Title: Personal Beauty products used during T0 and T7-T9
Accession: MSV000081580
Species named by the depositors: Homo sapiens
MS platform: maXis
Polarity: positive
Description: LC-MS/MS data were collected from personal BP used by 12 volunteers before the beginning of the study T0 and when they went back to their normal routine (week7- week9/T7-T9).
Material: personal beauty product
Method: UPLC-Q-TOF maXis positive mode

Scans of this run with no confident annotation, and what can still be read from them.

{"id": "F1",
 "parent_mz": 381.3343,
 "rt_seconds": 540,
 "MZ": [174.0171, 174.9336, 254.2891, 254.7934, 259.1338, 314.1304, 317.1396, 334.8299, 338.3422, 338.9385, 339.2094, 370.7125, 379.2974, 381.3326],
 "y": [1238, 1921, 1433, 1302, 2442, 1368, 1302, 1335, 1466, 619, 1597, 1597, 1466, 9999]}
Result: Composition C22H46NaO3+; not identified further. This ion alone may not settle the call. Some main peaks are unassigned, so the spectrum may be mixed.

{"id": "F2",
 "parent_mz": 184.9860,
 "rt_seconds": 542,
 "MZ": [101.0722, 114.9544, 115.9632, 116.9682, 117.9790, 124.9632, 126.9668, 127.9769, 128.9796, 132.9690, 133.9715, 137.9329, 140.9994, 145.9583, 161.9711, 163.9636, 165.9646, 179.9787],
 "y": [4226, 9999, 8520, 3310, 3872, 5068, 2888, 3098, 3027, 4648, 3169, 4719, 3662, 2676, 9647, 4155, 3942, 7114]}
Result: Reads as inorganic or metal-containing ion. This scan alone may not settle the call. Confidence 0.78.

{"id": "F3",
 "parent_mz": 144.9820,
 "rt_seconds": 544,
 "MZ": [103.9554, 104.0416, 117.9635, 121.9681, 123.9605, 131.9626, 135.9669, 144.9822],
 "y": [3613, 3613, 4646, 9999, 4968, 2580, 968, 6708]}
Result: Reads as inorganic or metal-containing ion. Confidence 0.80.

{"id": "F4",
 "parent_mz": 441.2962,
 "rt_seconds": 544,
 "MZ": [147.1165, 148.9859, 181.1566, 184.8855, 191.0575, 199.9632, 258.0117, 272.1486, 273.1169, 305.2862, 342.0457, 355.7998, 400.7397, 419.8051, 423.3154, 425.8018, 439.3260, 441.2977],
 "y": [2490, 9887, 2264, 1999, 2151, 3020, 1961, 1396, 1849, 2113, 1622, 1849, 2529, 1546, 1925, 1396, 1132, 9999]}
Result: Best ion formula, uncertain: C26H42NaO4+. This ion alone may not settle the call.

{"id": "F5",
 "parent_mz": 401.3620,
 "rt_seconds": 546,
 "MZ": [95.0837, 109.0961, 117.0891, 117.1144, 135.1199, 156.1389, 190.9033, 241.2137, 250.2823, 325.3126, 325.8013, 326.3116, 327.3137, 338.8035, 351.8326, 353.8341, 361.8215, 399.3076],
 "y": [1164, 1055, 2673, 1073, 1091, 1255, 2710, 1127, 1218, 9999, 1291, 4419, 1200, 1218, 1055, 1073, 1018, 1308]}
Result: Best ion formula, uncertain: C24H49O4+. Some main peaks are unassigned, so the spectrum may be mixed.

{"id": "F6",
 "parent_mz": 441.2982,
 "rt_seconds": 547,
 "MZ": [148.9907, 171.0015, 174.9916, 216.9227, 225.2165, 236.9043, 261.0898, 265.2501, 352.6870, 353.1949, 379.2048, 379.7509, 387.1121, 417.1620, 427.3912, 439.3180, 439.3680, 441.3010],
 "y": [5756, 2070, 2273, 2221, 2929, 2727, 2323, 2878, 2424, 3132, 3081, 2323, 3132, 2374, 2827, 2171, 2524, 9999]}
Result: Composition C26H42NaO4+; not identified further. This ion alone may not settle the call. Some main peaks are unassigned, so the spectrum may be mixed.

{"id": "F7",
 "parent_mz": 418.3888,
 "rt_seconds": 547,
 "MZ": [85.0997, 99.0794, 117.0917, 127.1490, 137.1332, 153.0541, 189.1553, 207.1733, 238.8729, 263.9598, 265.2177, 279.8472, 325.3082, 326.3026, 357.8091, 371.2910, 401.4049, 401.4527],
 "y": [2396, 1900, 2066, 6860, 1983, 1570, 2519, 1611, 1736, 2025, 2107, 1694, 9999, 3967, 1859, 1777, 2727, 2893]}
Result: Best ion formula, uncertain: C24H52NO4+.

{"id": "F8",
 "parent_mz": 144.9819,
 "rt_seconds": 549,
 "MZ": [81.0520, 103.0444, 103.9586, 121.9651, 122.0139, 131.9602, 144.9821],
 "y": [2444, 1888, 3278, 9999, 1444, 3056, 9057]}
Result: Reads as inorganic or metal-containing ion. Confidence 0.80.

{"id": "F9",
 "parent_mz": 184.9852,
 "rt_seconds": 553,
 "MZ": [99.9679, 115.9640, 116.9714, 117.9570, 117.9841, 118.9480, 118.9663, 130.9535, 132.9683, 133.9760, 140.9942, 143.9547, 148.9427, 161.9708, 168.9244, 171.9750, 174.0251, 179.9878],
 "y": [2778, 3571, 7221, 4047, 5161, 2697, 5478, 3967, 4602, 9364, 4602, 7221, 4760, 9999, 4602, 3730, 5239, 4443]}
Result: Reads as inorganic or metal-containing ion. This scan alone may not settle the call. Confidence 0.77.

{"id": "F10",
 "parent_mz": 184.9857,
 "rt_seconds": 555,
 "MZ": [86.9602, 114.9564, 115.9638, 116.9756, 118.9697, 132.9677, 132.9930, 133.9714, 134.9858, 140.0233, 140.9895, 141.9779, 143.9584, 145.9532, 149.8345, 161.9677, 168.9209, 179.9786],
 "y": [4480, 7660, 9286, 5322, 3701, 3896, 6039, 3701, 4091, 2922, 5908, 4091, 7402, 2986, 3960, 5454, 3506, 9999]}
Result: Reads as inorganic or metal-containing ion. This scan alone may not settle the call. Confidence 0.78.

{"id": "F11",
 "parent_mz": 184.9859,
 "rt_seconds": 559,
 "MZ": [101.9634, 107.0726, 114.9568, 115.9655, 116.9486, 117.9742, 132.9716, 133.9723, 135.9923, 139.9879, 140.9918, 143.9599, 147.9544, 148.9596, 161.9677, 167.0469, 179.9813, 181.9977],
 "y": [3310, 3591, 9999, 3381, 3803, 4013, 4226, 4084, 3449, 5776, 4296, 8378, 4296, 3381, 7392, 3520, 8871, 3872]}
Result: Reads as inorganic or metal-containing ion. This scan alone may not settle the call. Confidence 0.78.

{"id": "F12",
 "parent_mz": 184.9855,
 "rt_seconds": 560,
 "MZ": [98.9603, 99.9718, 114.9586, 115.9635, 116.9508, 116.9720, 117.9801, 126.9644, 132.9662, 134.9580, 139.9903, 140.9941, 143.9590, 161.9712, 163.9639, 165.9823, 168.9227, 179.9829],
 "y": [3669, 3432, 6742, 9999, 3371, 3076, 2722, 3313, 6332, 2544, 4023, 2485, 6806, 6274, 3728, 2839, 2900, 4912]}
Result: Reads as inorganic or metal-containing ion. Confidence 0.80.

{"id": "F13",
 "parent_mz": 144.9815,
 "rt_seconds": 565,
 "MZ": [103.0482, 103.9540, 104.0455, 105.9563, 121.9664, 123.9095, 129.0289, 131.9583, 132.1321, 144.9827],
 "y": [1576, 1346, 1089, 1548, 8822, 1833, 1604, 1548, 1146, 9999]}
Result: Reads as inorganic or metal-containing ion. This scan alone may not settle the call. Confidence 0.59.

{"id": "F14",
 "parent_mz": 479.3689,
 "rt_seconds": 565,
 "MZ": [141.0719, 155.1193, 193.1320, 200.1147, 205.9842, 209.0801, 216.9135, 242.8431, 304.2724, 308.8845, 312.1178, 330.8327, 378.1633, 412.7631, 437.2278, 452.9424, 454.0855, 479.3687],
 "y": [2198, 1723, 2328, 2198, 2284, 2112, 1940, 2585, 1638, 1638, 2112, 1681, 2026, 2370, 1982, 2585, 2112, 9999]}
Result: Best ion formula, uncertain: C27H52NaO5+. This ion alone may not settle the call. Some main peaks are unassigned, so the spectrum may be mixed.

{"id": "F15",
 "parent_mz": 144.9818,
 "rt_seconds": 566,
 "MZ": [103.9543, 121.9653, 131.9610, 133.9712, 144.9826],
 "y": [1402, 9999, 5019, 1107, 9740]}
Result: Reads as inorganic or metal-containing ion. Confidence 0.80.

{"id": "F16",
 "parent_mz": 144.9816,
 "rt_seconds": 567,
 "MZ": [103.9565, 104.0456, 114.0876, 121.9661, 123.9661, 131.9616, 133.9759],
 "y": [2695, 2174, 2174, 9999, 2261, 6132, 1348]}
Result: Reads as inorganic or metal-containing ion. Confidence 0.80.

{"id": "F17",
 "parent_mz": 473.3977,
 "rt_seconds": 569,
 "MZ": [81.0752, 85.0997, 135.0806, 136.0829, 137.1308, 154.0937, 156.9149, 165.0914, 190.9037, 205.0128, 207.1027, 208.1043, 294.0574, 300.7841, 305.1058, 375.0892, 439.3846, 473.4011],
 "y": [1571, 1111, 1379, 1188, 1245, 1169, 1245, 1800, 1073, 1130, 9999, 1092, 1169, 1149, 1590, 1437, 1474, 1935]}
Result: [M+H]+ of C31H52O3; a weak lead is alpha-TOCHOPHERYL ACETATE, CC(=O)Oc1c(C)c(C)c2c(c1C)CCC(C)(CCCC(C)CCCC(C)CCCC(C)C)O2 or something close to it. Some main peaks are unassigned, so the spectrum may be mixed.

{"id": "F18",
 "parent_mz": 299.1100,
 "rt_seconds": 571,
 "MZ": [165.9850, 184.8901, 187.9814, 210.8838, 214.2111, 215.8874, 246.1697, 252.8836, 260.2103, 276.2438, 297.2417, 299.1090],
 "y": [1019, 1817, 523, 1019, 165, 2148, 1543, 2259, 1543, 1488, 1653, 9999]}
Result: Composition C12H20NaO7+; not identified further. This ion alone may not settle the call.

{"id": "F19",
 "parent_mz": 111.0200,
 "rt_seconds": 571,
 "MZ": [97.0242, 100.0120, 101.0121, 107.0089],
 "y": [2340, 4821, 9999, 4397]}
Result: Best ion formula, uncertain: C2H8O3P+. This scan alone may not settle the call. Some main peaks are unassigned, so the spectrum may be mixed.

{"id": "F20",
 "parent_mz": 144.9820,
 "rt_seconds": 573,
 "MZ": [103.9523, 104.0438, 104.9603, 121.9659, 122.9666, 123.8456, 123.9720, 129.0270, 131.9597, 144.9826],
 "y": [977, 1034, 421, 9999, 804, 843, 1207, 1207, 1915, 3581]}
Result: Reads as inorganic or metal-containing ion. Confidence 0.80.

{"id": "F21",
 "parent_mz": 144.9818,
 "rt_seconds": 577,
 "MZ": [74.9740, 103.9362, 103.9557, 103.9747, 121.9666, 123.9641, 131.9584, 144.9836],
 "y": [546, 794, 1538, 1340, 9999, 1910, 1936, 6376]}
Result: Reads as iron adduct ion (FeC3H7NO2+). This scan alone may not settle the call. Confidence 0.93.

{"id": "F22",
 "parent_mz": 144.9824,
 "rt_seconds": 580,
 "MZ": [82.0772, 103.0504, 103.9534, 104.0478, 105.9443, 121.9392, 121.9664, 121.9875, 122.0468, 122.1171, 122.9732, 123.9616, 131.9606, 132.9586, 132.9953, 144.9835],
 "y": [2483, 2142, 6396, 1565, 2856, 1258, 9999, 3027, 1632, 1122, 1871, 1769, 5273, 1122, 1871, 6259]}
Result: Reads as iron adduct ion (FeC3H7NO2+). This scan alone may not settle the call. Confidence 0.92.

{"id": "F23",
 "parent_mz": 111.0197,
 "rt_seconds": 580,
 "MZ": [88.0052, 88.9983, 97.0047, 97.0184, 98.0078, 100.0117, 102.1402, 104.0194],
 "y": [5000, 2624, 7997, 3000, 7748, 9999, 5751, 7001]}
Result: Best ion formula, uncertain: C2H8O3P+. This scan alone may not settle the call. Some main peaks are unassigned, so the spectrum may be mixed.

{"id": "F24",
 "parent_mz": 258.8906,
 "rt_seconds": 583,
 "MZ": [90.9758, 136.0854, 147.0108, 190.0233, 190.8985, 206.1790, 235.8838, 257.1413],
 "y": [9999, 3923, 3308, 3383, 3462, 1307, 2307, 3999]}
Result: Reads as inorganic or metal-containing ion. This scan alone may not settle the call. Confidence 0.77.

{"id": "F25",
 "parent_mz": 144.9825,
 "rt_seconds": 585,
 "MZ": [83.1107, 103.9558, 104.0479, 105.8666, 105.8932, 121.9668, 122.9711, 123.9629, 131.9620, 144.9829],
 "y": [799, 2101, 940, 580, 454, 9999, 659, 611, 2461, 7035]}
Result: Reads as iron adduct ion (FeC3H7NO2+). This scan alone may not settle the call. Confidence 0.93.
